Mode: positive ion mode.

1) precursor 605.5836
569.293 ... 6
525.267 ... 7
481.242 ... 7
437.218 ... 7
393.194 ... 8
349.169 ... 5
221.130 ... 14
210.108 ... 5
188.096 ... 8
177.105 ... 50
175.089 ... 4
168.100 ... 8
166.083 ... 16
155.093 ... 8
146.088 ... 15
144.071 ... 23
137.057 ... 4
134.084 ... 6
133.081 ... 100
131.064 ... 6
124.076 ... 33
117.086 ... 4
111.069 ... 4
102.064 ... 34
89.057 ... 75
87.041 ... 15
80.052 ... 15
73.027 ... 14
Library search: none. No confident formula. Low-mass fragments fit 155.093 C6H11N4O+, 124.076 C7H10NO+. Retention 187 s.

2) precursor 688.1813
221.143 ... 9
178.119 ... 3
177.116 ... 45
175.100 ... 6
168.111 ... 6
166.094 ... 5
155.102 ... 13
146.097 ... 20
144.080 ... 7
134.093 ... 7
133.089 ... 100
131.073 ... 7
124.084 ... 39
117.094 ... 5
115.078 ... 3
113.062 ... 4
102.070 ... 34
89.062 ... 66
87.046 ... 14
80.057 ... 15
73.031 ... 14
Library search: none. No confident formula. Low-mass fragments fit 146.097 C10H12N+, 144.080 C10H10N+. Retention 190 s.

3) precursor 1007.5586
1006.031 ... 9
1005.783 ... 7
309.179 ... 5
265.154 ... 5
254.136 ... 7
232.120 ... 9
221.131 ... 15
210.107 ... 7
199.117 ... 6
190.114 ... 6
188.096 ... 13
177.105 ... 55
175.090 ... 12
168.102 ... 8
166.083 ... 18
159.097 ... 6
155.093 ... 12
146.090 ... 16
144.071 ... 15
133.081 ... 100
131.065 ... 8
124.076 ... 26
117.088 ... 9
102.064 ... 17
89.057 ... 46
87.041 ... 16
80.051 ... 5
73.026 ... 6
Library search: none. No confident formula. Low-mass fragments fit 168.102 C9H14NO2+, 155.093 C6H11N4O+, 124.076 C7H10NO+. Retention 202 s.

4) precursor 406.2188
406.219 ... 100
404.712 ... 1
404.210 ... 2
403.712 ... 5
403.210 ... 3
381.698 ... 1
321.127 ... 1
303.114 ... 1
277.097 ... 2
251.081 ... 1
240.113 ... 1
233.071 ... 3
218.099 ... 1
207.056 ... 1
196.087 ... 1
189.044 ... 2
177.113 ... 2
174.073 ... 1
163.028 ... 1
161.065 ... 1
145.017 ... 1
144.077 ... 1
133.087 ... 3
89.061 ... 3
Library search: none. No confident formula. Low-mass fragments fit 144.077 C5H10N3O2+, 133.087 C6H13O3+. Retention 163 s.

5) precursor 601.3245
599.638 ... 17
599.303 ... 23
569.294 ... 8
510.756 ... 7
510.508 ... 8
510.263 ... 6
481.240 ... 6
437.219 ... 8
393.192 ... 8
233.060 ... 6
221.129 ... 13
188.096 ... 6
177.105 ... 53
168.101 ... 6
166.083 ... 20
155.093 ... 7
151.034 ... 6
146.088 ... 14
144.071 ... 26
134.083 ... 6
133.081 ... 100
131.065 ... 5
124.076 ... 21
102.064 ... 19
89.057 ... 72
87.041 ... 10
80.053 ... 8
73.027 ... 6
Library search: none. No confident formula. Low-mass fragments fit 155.093 C6H11N4O+, 124.076 C7H10NO+. Retention 181 s.

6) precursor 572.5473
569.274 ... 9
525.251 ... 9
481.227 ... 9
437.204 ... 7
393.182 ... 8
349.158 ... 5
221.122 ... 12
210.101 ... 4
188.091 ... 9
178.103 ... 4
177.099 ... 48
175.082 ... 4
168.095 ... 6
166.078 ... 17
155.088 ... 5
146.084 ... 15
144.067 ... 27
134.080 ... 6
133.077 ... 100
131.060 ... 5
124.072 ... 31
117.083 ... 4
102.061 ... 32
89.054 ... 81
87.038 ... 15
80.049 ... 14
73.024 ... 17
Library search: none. No confident formula. Low-mass fragments fit 133.077 C8H9N2+, 131.060 C8H7N2+, 80.049 C5H6N+. Retention 185 s.

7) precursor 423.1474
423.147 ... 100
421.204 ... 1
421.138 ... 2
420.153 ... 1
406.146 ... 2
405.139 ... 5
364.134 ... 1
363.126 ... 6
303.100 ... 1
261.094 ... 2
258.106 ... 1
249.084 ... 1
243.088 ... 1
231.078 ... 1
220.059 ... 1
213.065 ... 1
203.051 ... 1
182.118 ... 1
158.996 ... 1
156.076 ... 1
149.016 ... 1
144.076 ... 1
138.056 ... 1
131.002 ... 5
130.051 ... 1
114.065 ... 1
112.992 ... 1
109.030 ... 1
The ion is C15H28NaO12+. This scan alone may not settle the call. Retention 15 s.

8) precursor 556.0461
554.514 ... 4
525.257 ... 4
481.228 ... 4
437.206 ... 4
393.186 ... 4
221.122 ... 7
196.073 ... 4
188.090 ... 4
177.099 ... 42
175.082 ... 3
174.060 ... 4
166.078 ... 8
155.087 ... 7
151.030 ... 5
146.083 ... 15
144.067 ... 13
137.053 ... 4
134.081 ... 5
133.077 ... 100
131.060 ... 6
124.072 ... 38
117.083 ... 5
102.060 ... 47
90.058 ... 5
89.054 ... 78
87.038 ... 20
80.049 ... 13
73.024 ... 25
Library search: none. No confident formula. Low-mass fragments fit 133.077 C8H9N2+, 131.060 C8H7N2+, 80.049 C5H6N+. Retention 186 s.

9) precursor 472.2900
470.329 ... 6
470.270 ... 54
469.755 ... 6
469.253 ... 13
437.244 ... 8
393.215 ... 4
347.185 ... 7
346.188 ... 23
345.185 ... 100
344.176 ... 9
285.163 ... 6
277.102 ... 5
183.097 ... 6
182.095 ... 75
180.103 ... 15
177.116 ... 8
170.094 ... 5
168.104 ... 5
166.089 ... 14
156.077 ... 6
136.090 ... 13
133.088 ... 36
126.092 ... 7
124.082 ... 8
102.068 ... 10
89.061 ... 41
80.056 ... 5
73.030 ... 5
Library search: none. No confident formula. Low-mass fragments fit 156.077 C6H10N3O2+, 126.092 C7H12NO+. Retention 168 s.

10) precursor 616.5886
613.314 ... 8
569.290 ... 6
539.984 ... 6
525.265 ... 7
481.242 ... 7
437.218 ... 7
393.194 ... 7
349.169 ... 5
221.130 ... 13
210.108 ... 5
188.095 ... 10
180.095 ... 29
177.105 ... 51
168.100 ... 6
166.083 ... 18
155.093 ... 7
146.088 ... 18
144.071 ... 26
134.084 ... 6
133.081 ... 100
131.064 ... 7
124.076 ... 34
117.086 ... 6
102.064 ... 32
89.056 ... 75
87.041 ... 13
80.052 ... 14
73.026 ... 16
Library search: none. No confident formula. Low-mass fragments fit 155.093 C6H11N4O+, 124.076 C7H10NO+. Retention 187 s.

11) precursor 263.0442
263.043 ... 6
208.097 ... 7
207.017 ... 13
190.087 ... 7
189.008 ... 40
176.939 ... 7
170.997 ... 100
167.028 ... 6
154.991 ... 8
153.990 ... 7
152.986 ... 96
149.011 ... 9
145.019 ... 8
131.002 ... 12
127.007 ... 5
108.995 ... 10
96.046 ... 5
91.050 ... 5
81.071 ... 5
Likely metal adduct ion. Retention 30 s.

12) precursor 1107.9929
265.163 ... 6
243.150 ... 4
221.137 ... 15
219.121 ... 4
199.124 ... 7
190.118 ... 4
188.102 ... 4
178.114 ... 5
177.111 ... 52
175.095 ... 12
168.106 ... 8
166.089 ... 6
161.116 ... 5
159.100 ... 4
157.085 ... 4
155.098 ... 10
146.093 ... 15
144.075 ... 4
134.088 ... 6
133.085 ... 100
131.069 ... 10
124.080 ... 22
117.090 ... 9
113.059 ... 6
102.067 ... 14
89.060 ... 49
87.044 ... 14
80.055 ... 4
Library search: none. No confident formula. Low-mass fragments fit 89.060 C4H9O2+, 87.044 C4H7O2+. Retention 195 s.

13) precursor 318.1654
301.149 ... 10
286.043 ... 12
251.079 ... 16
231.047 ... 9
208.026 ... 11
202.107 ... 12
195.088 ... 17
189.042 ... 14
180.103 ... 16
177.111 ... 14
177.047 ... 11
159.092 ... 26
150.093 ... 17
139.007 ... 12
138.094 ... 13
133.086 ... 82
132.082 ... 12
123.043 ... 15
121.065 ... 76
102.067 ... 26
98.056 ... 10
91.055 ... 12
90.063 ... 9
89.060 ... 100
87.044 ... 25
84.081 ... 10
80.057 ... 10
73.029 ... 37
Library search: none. No confident formula. Low-mass fragments fit 159.092 C10H11N2+, 133.086 C6H13O3+, 132.082 C9H10N+, 121.065 C8H9O+, 89.060 C4H9O2+, 87.044 C4H7O2+, 84.081 C5H10N+, 73.029 C3H5O2+. Retention 159 s.

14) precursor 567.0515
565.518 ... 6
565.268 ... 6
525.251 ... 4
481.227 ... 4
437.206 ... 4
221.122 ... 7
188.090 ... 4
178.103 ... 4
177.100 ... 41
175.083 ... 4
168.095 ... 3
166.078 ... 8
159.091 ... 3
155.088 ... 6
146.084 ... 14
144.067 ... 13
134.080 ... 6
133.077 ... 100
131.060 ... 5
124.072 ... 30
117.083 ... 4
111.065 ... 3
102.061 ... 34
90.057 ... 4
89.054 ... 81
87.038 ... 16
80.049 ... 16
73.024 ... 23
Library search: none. No confident formula. Low-mass fragments fit 133.077 C8H9N2+, 131.060 C8H7N2+, 80.049 C5H6N+. Retention 185 s.

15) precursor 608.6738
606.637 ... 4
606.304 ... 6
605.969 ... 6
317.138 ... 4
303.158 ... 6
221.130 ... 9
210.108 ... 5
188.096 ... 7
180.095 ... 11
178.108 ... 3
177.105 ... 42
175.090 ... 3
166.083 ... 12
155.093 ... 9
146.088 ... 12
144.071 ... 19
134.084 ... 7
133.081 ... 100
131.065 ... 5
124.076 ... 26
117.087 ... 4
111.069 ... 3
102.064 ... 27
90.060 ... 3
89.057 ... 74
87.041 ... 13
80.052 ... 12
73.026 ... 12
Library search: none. No confident formula. Low-mass fragments fit 155.093 C6H11N4O+, 124.076 C7H10NO+. Retention 180 s.

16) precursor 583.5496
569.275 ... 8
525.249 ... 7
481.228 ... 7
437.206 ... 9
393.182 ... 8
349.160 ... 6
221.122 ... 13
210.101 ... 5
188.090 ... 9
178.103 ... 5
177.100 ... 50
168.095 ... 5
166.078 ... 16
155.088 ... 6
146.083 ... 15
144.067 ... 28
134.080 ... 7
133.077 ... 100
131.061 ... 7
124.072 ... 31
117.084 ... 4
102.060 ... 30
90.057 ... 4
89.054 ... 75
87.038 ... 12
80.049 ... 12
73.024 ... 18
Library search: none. No confident formula. Low-mass fragments fit 133.077 C8H9N2+, 131.061 C8H7N2+, 80.049 C5H6N+. Retention 185 s.

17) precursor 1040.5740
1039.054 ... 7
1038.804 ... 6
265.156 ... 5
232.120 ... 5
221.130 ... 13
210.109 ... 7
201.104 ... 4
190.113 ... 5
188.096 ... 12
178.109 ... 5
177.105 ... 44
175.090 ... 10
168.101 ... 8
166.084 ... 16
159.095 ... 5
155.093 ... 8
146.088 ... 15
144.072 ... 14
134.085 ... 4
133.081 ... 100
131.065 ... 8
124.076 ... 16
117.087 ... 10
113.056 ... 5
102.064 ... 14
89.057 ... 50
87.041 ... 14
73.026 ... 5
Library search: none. No confident formula. Low-mass fragments fit 155.093 C6H11N4O+, 124.076 C7H10NO+. Retention 201 s.

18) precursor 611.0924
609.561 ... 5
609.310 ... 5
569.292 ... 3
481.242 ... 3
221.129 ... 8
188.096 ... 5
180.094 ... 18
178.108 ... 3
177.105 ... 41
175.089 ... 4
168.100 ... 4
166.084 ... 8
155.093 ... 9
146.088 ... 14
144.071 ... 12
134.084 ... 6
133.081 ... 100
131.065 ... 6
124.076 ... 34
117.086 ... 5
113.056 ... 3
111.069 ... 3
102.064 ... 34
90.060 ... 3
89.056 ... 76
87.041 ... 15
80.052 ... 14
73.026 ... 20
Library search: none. No confident formula. Low-mass fragments fit 155.093 C6H11N4O+, 124.076 C7H10NO+. Retention 186 s.

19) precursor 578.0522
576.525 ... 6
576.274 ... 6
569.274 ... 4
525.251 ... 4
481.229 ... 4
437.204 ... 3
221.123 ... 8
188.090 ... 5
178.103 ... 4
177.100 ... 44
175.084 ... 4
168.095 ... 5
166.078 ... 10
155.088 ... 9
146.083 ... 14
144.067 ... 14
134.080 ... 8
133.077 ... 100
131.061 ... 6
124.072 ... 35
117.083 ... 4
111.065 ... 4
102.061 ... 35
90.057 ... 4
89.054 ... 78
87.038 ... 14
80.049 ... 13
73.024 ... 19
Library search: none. No confident formula. Low-mass fragments fit 133.077 C8H9N2+, 131.061 C8H7N2+, 80.049 C5H6N+. Retention 185 s.
